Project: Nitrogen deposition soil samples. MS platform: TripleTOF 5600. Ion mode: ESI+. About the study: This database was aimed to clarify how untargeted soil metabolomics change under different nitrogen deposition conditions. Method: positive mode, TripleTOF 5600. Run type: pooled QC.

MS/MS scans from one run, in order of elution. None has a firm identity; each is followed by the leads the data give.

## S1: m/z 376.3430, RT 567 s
strong (>30%): 341.307 [C21H41O3+ (H2O + NH3 lost)]
medium (5-30%): 43.056 69.075 71.088 81.072 83.087 85.102 [C6H13+] 89.060 95.085 [C7H11+] 97.102 [C7H13+] 209.120 267.263 267.275 285.276
weak (<5%): 55.057 57.071 67.054 249.164
Result: Tentative composition C21H46NO4+. This ion alone may not settle the call. Confidence 0.88.

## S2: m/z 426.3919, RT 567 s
strong (>30%): 310.310 [C20H40NO+]
medium (5-30%): 67.057 69.073 71.089 83.087 [C6H11+] 95.088 97.105 101.059 [C5H9O2+] 109.104 117.101 121.100 [C9H13+] 135.116 [C10H15+] 149.134 [C11H17+] 275.278 293.279 293.287 [C20H37O+] 293.303 391.308 391.347 408.335
weak (<5%): 43.062 55.057 69.032 [C4H5O+] 81.072 93.072 102.092 114.089 139.108 163.152
Result: Tentatively the lipid Cer 26:1;O2 (C26H51NO3, [M+H]+). A better scan would help confirm this. Confidence 0.67.

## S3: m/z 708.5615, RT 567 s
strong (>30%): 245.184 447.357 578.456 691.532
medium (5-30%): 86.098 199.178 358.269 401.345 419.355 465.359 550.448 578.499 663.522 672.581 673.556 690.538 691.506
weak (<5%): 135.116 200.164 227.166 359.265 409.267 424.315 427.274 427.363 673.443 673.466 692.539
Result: Neutral losses: NH3 to 691.532. Ranked ion formulas (unconfirmed): C44H74N3O4+, score 0.12. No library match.

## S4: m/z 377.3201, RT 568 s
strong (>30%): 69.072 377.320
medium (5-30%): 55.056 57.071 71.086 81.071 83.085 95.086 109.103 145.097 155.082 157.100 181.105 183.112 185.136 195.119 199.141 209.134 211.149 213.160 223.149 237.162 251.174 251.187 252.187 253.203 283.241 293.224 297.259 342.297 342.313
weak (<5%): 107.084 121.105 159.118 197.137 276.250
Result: Composition C28H41+; not identified further. A better scan would help confirm this.

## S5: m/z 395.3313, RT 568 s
strong (>30%): 69.072 83.087 251.181 [C19H23+] 253.195 [C19H25+] 311.234 [C22H31O+ (C6H12 lost)] 377.321 [C28H41+ (H2O lost)] 395.328 [C28H43O+ (precursor)]
medium (5-30%): 57.074 81.072 95.084 [C7H11+] 107.086 [C8H11+] 109.103 [C8H13+] 125.134 [C9H17+] 135.117 [C10H15+] 142.075 143.084 147.119 155.091 157.101 [C12H13+] 159.120 169.098 171.117 [C13H15+] 183.117 [C14H15+] 184.126 185.134 [C14H17+] 195.119 197.132 [C15H17+] 199.147 [C15H19+] 211.145 213.166 [C16H21+] 217.164 225.163 [C17H21+] 237.164 [C18H21+] 265.202 269.187 307.244 [C23H31+ (C5H12O lost)]
Result: C28H43O+; most likely C28H42O as [M+H]+. No structure assigned. Likely class: Steroids and steroid derivatives. Confidence 0.73.
Ranked candidates: CC(C)C(C)C=CC(C)C1CC=C2C3=C(CCC21C)C1(C)CCC(O)CC1=CC3 as [M+H]+: 0.34; Cerevisterol, CC(C)C(C)C=CC(C)C1CCC2C3=CC(O)C4(O)CC(O)CCC4(C)C3CCC21C as [M+H-2H2O]+: 0.14; not listed: 0.52

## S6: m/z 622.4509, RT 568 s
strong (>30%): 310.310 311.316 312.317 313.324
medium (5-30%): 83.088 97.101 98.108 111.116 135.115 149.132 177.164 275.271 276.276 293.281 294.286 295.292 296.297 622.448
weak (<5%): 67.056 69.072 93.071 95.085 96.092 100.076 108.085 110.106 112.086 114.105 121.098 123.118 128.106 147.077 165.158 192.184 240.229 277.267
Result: By mass alone: 111.116 C8H15+, 97.101 C7H13+. No formula scored well. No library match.

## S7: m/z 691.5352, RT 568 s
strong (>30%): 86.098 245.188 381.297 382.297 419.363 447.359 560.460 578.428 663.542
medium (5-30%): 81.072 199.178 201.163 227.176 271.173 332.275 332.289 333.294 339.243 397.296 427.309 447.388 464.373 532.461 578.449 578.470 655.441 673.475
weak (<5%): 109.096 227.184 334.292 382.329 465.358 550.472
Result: Neutral losses: CO to 663.542. By mass alone: 86.098 C5H12N+. Often a marker: 86.098 (leucine or isoleucine immonium); isomers are possible. No formula scored well. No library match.

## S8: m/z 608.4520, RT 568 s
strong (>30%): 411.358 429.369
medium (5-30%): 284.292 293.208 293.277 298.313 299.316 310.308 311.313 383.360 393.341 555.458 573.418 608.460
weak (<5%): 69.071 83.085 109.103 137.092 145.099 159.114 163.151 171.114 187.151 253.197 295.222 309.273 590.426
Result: Tentative composition C35H62NO7+. A better scan would help confirm this.
